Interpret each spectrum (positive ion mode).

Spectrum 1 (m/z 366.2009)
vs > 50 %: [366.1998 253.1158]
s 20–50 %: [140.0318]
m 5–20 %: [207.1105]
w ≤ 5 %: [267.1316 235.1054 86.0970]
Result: C16H29N3NaO5+; most likely C16H29N3O5 as [M+Na]+. No structure assigned. Observed at 4.0 min.
Peak assignments: 86.0970: C5H12N+; 140.0318: C4H7NNaO3+; 207.1105: C9H16N2NaO2+; 235.1054: C10H16N2NaO3+; 253.1158: C10H18N2NaO4+; 267.1316: C11H20N2NaO4+; 366.1998: precursor

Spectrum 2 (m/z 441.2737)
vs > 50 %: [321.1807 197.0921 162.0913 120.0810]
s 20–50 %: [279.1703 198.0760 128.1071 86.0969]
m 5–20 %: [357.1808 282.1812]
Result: Candidate ion formulas, none certain: C26H37N2O4+, score 0.61. The first would be C26H36N2O4 as [M+H]+. Under C26H37N2O4+: fragments: 357.1808 C20H25N2O4+, 321.1807 C17H25N2O4+, 279.1703 C15H23N2O3+, 198.0760 C9H12NO4+, 197.0921 C9H13N2O3+, 162.0913 C10H12NO+, 128.1071 C7H14NO+, 120.0810 C8H10N+, 86.0969 C5H12N+. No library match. Observed at 4.0 min.

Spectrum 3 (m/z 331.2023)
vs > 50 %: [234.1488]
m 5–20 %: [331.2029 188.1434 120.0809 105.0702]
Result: Candidate ion formulas, none certain: C19H27N2O3+, score 0.81. The first would be C19H26N2O3 as [M+H]+. Under C19H27N2O3+: peaks explained: 234.1488 C14H20NO2+, 188.1434 C13H18N+, 120.0809 C8H10N+, 105.0702 C8H9+. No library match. Observed at 4.0 min.

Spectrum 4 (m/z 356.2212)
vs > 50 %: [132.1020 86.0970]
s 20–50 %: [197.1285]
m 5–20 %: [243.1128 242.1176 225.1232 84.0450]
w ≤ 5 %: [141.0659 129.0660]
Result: Low-mass fragments fit 132.1020 C6H14NO2+, 86.0970 C5H12N+, 84.0450 C4H6NO+. Often a marker: 86.0970 (leucine or isoleucine immonium); isomers are possible. No formula scored well. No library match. Observed at 4.1 min.

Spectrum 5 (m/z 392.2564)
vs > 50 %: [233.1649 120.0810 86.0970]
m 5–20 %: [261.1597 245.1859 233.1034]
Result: Tentatively Phe-Leu-Ile, CCC(C)C(NC(=O)C(CC(C)C)NC(=O)C(N)Cc1ccccc1)C(=O)O or a related isomer (C21H33N3O4, [M+H]+). Class: Polypeptides. Observed at 4.1 min.
Peak assignments: 86.0970: C5H12N+; 120.0810: C8H10N+; 233.1649: C14H21N2O+; 245.1859: C12H25N2O3+; 261.1597: C15H21N2O2+

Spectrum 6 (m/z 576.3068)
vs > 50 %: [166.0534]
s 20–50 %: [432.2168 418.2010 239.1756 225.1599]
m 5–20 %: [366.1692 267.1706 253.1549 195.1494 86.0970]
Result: Low-mass fragments fit 86.0970 C5H12N+. Often a marker: 86.0970 (leucine or isoleucine immonium); isomers are possible. Candidate ion formulas, none certain: C33H42N3O6+, score 0.17. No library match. Observed at 4.1 min.

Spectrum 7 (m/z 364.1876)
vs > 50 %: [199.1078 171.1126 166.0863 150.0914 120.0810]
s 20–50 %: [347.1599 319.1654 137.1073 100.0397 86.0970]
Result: Neutral losses: CH3NO to 319.1654. Candidate ion formulas, none certain: C18H26N3O5+, score 0.71. The first would be C18H25N3O5 as [M+H]+. Under C18H26N3O5+: fragments: 347.1599 C18H23N2O5+, 319.1654 C17H23N2O4+, 199.1078 C9H15N2O3+, 171.1126 C8H15N2O2+, 166.0863 C9H12NO2+, 150.0914 C9H12NO+, 137.1073 C8H13N2+, 120.0810 C8H10N+, 100.0397 C4H6NO2+, 86.0970 C5H12N+. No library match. Observed at 4.1 min.

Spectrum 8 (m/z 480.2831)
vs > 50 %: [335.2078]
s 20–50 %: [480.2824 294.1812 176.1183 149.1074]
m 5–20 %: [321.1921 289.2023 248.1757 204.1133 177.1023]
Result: Ion formula probably C23H38N5O6+. Observed at 4.1 min.
Peak assignments: 149.1074: C9H13N2+; 176.1183: C10H14N3+; 177.1023: C10H13N2O+; 204.1133: C11H14N3O+; 248.1757: C14H22N3O+; 294.1812: C15H24N3O3+; 321.1921: C16H25N4O3+; 335.2078: C17H27N4O3+; 480.2824: precursor

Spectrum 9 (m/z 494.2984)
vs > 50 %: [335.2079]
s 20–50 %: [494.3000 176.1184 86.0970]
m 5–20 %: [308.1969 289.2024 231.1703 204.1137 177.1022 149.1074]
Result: Low-mass fragments fit 149.1074 C9H13N2+, 86.0970 C5H12N+. Often a marker: 86.0970 (leucine or isoleucine immonium); isomers are possible. Candidate ion formulas, none certain: C24H40N5O6+, score 0.29. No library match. Observed at 4.1 min.

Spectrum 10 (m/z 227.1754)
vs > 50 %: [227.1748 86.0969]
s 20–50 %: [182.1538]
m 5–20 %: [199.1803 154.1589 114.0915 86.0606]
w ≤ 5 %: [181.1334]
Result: Tentatively Cyclo(L-leucyl-leucyl), CC(C)CC1NC(=O)C(CC(C)C)NC1=O or a related isomer (C12H22N2O2, [M+H]+). Class: Carboxylic acids and derivatives. Observed at 4.2 min.
Chance of each structure for C12H22N2O2 [M+H]+: Cyclo(L-leucyl-leucyl), CC(C)CC1NC(=O)C(CC(C)C)NC1=O, p=0.49; Cyclo-(Leu-Ile), CCC(C)C1N=C(O)C(CC(C)C)N=C1O, p=0.04; something else, p=0.47
Peak assignments: 86.0606: C4H8NO+; 86.0969: C5H12N+; 114.0915: C6H12NO+; 154.1589: C10H20N+; 181.1334: C10H17N2O+; 182.1538: C11H20NO+; 199.1803: C11H23N2O+; 227.1748: precursor

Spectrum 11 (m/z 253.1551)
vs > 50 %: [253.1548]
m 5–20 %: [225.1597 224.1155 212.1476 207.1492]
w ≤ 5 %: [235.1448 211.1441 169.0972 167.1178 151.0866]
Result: Ion formula probably C13H21N2O3+. Observed at 4.2 min.
Peak assignments: 151.0866: C8H11N2O+; 167.1178: C9H15N2O+; 169.0972: C8H13N2O2+; 207.1492: C12H19N2O+; 211.1441: C11H19N2O2+; 224.1155: C11H16N2O3+•; 225.1597: C12H21N2O2+; 235.1448: C13H19N2O2+; 253.1548: precursor

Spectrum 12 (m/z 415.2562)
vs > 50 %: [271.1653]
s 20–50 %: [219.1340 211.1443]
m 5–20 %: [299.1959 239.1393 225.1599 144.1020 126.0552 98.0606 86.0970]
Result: Low-mass fragments fit 144.1020 C7H14NO2+, 126.0552 C6H8NO2+, 98.0606 C5H8NO+, 86.0970 C5H12N+. No formula scored well. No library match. Observed at 4.2 min.

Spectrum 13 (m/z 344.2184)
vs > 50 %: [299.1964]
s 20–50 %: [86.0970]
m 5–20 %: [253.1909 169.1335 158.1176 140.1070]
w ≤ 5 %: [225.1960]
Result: C16H30N3O5+; most likely C16H29N3O5 as [M+H]+. No structure assigned. Class: Carboxylic acids and derivatives. A better scan would help confirm this. Observed at 4.2 min.
Peak assignments: 86.0970: C5H12N+; 140.1070: C8H14NO+; 158.1176: C8H16NO2+; 169.1335: C9H17N2O+; 225.1960: C13H25N2O+; 253.1909: C14H25N2O2+; 299.1964: C15H27N2O4+

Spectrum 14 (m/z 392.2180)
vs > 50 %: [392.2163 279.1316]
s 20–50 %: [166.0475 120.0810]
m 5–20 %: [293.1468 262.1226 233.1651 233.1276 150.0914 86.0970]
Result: Ion formula probably C18H31N3NaO5+. Observed at 4.2 min.
Peak assignments: 86.0970: C5H12N+; 120.0810: C8H10N+; 150.0914: C9H12NO+; 166.0475: C6H9NNaO3+; 233.1276: C13H17N2O2+; 233.1651: C14H21N2O+; 279.1316: C12H20N2NaO4+; 293.1468: C13H22N2NaO4+; 392.2163: precursor

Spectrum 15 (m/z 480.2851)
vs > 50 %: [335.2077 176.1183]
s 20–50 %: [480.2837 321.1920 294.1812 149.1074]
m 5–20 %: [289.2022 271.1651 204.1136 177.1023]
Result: Ion formula probably C23H38N5O6+. Observed at 4.2 min.
Peak assignments: 149.1074: C9H13N2+; 176.1183: C10H14N3+; 177.1023: C10H13N2O+; 204.1136: C11H14N3O+; 271.1651: C13H23N2O4+; 294.1812: C15H24N3O3+; 321.1920: C16H25N4O3+; 335.2077: C17H27N4O3+; 480.2837: precursor

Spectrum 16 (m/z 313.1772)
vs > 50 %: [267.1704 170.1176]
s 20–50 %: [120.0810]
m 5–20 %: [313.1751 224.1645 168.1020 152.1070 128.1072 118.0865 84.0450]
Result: Ion formula probably C15H25N2O5+. Observed at 4.2 min.
Peak assignments: 84.0450: C4H6NO+; 118.0865: C5H12NO2+; 120.0810: C8H10N+; 128.1072: C7H14NO+; 152.1070: C9H14NO+; 168.1020: C9H14NO2+; 170.1176: C9H16NO2+; 224.1645: C13H22NO2+; 267.1704: C14H23N2O3+; 313.1751: precursor

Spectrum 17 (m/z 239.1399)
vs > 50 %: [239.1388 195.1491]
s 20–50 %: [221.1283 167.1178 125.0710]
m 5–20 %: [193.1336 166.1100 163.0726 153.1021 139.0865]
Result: Ion formula probably C12H19N2O3+. Observed at 4.2 min.
Peak assignments: 125.0710: C6H9N2O+; 139.0865: C7H11N2O+; 153.1021: C8H13N2O+; 166.1100: C9H14N2O+•; 167.1178: C9H15N2O+; 193.1336: C11H17N2O+; 195.1491: C11H19N2O+; 221.1283: C12H17N2O2+; 239.1388: precursor

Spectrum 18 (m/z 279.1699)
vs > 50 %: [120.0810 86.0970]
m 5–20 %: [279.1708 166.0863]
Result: Tentatively H-Phe-Leu-OH, CC(C)CC(NC(=O)C(N)Cc1ccccc1)C(=O)O or a related isomer (C15H22N2O3, [M+H]+). Class: Carboxylic acids and derivatives. Observed at 4.2 min.
Peak assignments: 86.0970: C5H12N+; 120.0810: C8H10N+; 166.0863: C9H12NO2+; 279.1708: precursor

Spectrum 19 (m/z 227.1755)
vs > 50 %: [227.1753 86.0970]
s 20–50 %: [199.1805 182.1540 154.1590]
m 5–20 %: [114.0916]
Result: Tentatively Cyclo(L-leucyl-leucyl), CC(C)CC1NC(=O)C(CC(C)C)NC1=O or a related isomer (C12H22N2O2, [M+H]+). Class: Carboxylic acids and derivatives. Observed at 4.3 min.
Chance of each structure for C12H22N2O2 [M+H]+: Cyclo(L-leucyl-leucyl), CC(C)CC1NC(=O)C(CC(C)C)NC1=O, p=0.50; Cyclo-(Leu-Ile), CCC(C)C1N=C(O)C(CC(C)C)N=C1O, p=0.04; something else, p=0.46
Peak assignments: 86.0970: C5H12N+; 114.0916: C6H12NO+; 154.1590: C10H20N+; 182.1540: C11H20NO+; 199.1805: C11H23N2O+; 227.1753: precursor

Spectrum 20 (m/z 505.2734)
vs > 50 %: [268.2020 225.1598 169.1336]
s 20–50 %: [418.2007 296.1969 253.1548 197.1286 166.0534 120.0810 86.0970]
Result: Low-mass fragments fit 169.1336 C9H17N2O+, 120.0810 C8H10N+, 86.0970 C5H12N+. Often a marker: 120.0810 (phenylalanine immonium), 86.0970 (leucine or isoleucine immonium); isomers are possible. No formula scored well. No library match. Observed at 4.3 min.

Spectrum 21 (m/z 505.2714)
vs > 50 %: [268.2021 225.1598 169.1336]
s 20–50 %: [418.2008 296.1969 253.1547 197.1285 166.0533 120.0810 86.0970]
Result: Low-mass fragments fit 169.1336 C9H17N2O+, 120.0810 C8H10N+, 86.0970 C5H12N+. Often a marker: 120.0810 (phenylalanine immonium), 86.0970 (leucine or isoleucine immonium); isomers are possible. No formula scored well. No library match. Observed at 4.3 min.

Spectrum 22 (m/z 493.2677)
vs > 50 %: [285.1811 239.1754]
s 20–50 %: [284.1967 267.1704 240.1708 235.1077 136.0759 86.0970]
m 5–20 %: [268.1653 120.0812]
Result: Ion formula probably C24H37N4O7+. A better scan would help confirm this. Observed at 4.3 min.
Peak assignments: 86.0970: C5H12N+; 120.0812: C8H10N+; 136.0759: C8H10NO+; 235.1077: C12H15N2O3+; 239.1754: C13H23N2O2+; 240.1708: C12H22N3O2+; 267.1704: C14H23N2O3+; 268.1653: C13H22N3O3+; 284.1967: C14H26N3O3+; 285.1811: C14H25N2O4+

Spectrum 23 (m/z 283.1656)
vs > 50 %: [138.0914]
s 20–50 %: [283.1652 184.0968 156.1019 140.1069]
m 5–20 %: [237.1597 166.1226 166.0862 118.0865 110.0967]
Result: Ion formula probably C14H23N2O4+. A better scan would help confirm this. Observed at 4.3 min.
Peak assignments: 110.0967: C7H12N+; 118.0865: C5H12NO2+; 138.0914: C8H12NO+; 140.1069: C8H14NO+; 156.1019: C8H14NO2+; 166.0862: C9H12NO2+; 166.1226: C10H16NO+; 184.0968: C9H14NO3+; 237.1597: C13H21N2O2+; 283.1652: precursor

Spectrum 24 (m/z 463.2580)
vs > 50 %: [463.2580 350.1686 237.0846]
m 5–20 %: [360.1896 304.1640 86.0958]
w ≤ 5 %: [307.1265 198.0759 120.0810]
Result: Low-mass fragments fit 120.0810 C8H10N+, 86.0958 C5H12N+. No formula scored well. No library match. Observed at 4.3 min.

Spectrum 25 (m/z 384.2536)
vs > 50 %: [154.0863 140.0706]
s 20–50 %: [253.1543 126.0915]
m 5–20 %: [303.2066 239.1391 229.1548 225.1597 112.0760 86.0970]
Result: Candidate ion formulas, none certain: C24H34NO3+, score 0.72. The first would be C24H33NO3 as [M+H]+. Under C24H34NO3+: fragments: 154.0863 C8H12NO2+, 140.0706 C7H10NO2+, 126.0915 C7H12NO+, 112.0760 C6H10NO+, 86.0970 C5H12N+. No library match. Observed at 4.4 min.

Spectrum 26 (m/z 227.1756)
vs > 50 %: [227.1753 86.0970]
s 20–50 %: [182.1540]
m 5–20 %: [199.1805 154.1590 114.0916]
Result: Tentatively Cyclo(L-leucyl-leucyl), CC(C)CC1NC(=O)C(CC(C)C)NC1=O or a related isomer (C12H22N2O2, [M+H]+). Class: Carboxylic acids and derivatives. Observed at 4.4 min.
Chance of each structure for C12H22N2O2 [M+H]+: Cyclo(L-leucyl-leucyl), CC(C)CC1NC(=O)C(CC(C)C)NC1=O, p=0.49; Cyclo-(Leu-Ile), CCC(C)C1N=C(O)C(CC(C)C)N=C1O, p=0.04; something else, p=0.47
Peak assignments: 86.0970: C5H12N+; 114.0916: C6H12NO+; 154.1590: C10H20N+; 182.1540: C11H20NO+; 199.1805: C11H23N2O+; 227.1753: precursor

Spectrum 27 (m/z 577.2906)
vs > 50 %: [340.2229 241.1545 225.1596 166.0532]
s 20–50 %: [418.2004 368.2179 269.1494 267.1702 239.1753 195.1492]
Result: No formula scored well. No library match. Observed at 4.4 min.

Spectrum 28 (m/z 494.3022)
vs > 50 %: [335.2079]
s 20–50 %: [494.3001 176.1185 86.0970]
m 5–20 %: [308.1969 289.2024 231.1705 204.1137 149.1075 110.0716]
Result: Low-mass fragments fit 149.1075 C9H13N2+, 86.0970 C5H12N+. Often a marker: 86.0970 (leucine or isoleucine immonium); isomers are possible. No formula scored well. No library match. Observed at 4.4 min.

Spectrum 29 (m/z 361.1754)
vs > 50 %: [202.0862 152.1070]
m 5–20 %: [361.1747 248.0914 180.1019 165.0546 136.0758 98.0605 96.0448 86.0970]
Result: C19H25N2O5+; most likely C19H24N2O5 as [M+H]+. No structure assigned. Observed at 4.4 min.
Peak assignments: 86.0970: C5H12N+; 96.0448: C5H6NO+; 98.0605: C5H8NO+; 136.0758: C8H10NO+; 152.1070: C9H14NO+; 165.0546: C9H9O3+; 180.1019: C10H14NO2+; 202.0862: C12H12NO2+; 248.0914: C13H14NO4+; 361.1747: precursor

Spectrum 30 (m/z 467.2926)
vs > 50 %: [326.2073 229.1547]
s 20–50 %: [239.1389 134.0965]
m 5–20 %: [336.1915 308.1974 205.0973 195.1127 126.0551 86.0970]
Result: Low-mass fragments fit 134.0965 C9H12N+, 126.0551 C6H8NO2+, 86.0970 C5H12N+. Often a marker: 86.0970 (leucine or isoleucine immonium); isomers are possible. No formula scored well. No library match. Observed at 4.4 min.

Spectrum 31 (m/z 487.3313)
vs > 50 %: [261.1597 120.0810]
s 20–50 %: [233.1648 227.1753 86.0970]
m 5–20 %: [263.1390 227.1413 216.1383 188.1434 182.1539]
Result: Low-mass fragments fit 120.0810 C8H10N+, 86.0970 C5H12N+. Often a marker: 120.0810 (phenylalanine immonium), 86.0970 (leucine or isoleucine immonium); isomers are possible. No formula scored well. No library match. Observed at 4.4 min.

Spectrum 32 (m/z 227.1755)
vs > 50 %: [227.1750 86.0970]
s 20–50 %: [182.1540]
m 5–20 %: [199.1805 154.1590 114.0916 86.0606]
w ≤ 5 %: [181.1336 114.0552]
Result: Tentatively Cyclo(L-leucyl-leucyl), CC(C)CC1NC(=O)C(CC(C)C)NC1=O or a related isomer (C12H22N2O2, [M+H]+). Class: Carboxylic acids and derivatives. Observed at 4.5 min.
Chance of each structure for C12H22N2O2 [M+H]+: Cyclo(L-leucyl-leucyl), CC(C)CC1NC(=O)C(CC(C)C)NC1=O, p=0.49; Cyclo-(Leu-Ile), CCC(C)C1N=C(O)C(CC(C)C)N=C1O, p=0.04; something else, p=0.47
Peak assignments: 86.0606: C4H8NO+; 86.0970: C5H12N+; 114.0552: C5H8NO2+; 114.0916: C6H12NO+; 154.1590: C10H20N+; 181.1336: C10H17N2O+; 182.1540: C11H20NO+; 199.1805: C11H23N2O+; 227.1750: precursor

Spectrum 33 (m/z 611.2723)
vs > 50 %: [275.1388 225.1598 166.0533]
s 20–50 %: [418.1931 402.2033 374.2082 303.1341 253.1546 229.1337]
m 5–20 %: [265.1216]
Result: No formula scored well. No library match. Observed at 4.5 min.

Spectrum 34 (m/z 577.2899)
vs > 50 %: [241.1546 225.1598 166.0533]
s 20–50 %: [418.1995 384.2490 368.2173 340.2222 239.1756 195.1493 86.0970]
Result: Low-mass fragments fit 86.0970 C5H12N+. Often a marker: 86.0970 (leucine or isoleucine immonium); isomers are possible. No formula scored well. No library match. Observed at 4.5 min.

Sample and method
MS platform: Q Exactive
Preparation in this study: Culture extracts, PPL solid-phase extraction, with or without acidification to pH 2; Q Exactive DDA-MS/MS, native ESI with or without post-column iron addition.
Run type: medium control
Extract: PPL SPE, not acidified
Medium: iron-supplemented medium
Study: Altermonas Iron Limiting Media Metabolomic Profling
